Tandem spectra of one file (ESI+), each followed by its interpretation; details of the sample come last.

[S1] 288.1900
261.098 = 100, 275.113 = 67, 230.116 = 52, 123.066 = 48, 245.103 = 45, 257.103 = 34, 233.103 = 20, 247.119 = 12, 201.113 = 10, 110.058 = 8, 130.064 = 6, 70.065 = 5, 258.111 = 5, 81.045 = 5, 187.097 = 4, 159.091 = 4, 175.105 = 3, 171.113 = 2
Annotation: Ion formula probably C13H26N3O4+. Some main peaks are unassigned, so the spectrum may be mixed. Observed at 1.6 min.

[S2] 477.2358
229.154 = 100 = C11H21N2O3+, 249.089 = 50, 477.238 = 31 = C20H37N4O7S+ precursor, 70.065 = 22 = C4H8N+, 151.062 = 21 = C6H7N4O+, 230.157 = 13, 110.071 = 13 = C5H8N3+, 214.052 = 10 = C9H12NO3S+, 283.105 = 5
Annotation: Likely formula C20H36N4O7S ([M+H]+, ion C20H37N4O7S+). (p = 0.77). Observed at 1.5 min.

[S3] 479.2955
110.071 = 100 = C5H8N3+, 283.105 = 96 = C11H15N4O5+, 479.298 = 65 = C23H39N6O5+ precursor, 364.235 = 21 = C18H30N5O3+, 235.119 = 18 = C11H15N4O2+, 253.130 = 15 = C11H17N4O3+, 299.091 = 14, 156.077 = 11 = C6H10N3O2+, 223.154 = 10, 116.070 = 5 = C5H10NO2+
Annotation: Likely formula C23H38N6O5 ([M+H]+, ion C23H39N6O5+). Class: Polypeptides. This scan alone may not settle the call. (p = 0.90). Observed at 1.9 min.

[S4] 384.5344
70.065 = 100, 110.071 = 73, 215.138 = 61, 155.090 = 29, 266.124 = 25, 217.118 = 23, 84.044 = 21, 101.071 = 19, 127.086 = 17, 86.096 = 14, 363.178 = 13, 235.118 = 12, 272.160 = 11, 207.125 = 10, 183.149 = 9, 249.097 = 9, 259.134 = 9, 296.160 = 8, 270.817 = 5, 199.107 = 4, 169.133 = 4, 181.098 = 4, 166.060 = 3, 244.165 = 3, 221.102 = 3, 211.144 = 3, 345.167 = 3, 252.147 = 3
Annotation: Low-mass fragments fit 101.071 C4H9N2O+, 86.096 C5H12N+, 70.065 C4H8N+. Commonly read as 70.065 (proline immonium), though other structures fit. Formula: undetermined. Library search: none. Observed at 1.5 min.

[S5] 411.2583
213.122 = 100 = C10H17N2O3+, 70.065 = 24 = C4H8N+, 116.070 = 15 = C5H10NO2+, 72.081 = 9 = C4H10N+, 171.149 = 5 = C9H19N2O+, 411.259 = 2 = C20H35N4O5+ precursor, 86.096 = 1
Annotation: Likely CC(C)C(N)C(=O)NC(C(=O)N1CCCC1C(=O)N1CCCC1C(=O)O)C(C)C or a close isomer (C20H34N4O5, [M+H]+). Class: Polypeptides. (p = 0.76). Observed at 1.3 min.
Chance of each structure for C20H34N4O5 [M+H]+: CC(C)C(N)C(=O)NC(C(=O)N1CCCC1C(=O)N1CCCC1C(=O)O)C(C)C (0.76); other (0.24)

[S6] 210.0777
210.079 = 100 = C7H16NO4S+ precursor, 123.010 = 10 = C3H7O3S+ (loss of C4H9NO), 70.065 = 9 = C4H8N+, 88.075 = 3 = C4H10NO+ (piece *N1CCOCC1), 154.073 = 3
Annotation: [M+H]+ of C7H15NO4S, probably 3[N-Morpholino]propane sulfonic acid, O=S(=O)(O)CCCN1CCOCC1. Class: Oxazinanes. (p = 0.77). Observed at 1.1 min.
Chance of each structure for C7H15NO4S [M+H]+: 3[N-Morpholino]propane sulfonic acid, O=S(=O)(O)CCCN1CCOCC1 (0.77); other (0.23)

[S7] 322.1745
120.080 = 100 = C8H10N+, 219.148 = 47 = C13H19N2O+, 223.107 = 35 = C11H15N2O3+ (loss of C5H9NO), 247.144 = 30 = C14H19N2O2+ (loss of C2H5NO2), 72.080 = 21 = C4H10N+, 322.177 = 7 = C16H24N3O4+ precursor, 86.096 = 4 = C5H12N+
Annotation: Likely Val-Phe-Gly, CC(C)C(N)C(=O)NC(Cc1ccccc1)C(=O)NCC(=O)O or a close isomer (C16H23N3O4, [M+H]+). Class: Polypeptides. (p = 0.77). Observed at 1.2 min.
Chance of each structure for C16H23N3O4 [M+H]+: Val-Phe-Gly, CC(C)C(N)C(=O)NC(Cc1ccccc1)C(=O)NCC(=O)O (0.77); other (0.23)

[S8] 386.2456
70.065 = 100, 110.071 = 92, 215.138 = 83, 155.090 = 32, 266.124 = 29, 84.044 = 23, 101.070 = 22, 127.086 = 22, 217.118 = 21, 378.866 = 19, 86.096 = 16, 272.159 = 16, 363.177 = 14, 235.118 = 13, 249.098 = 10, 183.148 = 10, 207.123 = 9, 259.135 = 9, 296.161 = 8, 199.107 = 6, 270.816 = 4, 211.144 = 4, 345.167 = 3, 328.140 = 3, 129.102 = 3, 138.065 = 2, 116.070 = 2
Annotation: Ion formula probably C18H33N4O5+. The selected precursor is its M+1 isotope peak. (p = 0.52). Observed at 1.5 min.

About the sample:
Organism or sample type: Burkholderia cenocepacia
Mass spectrometer: impact II
Preparation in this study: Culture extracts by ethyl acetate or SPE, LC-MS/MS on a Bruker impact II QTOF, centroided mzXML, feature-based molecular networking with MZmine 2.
Strain: J21315
Medium: LB
Extract: solid-phase extraction
Time: 24 h
Dataset: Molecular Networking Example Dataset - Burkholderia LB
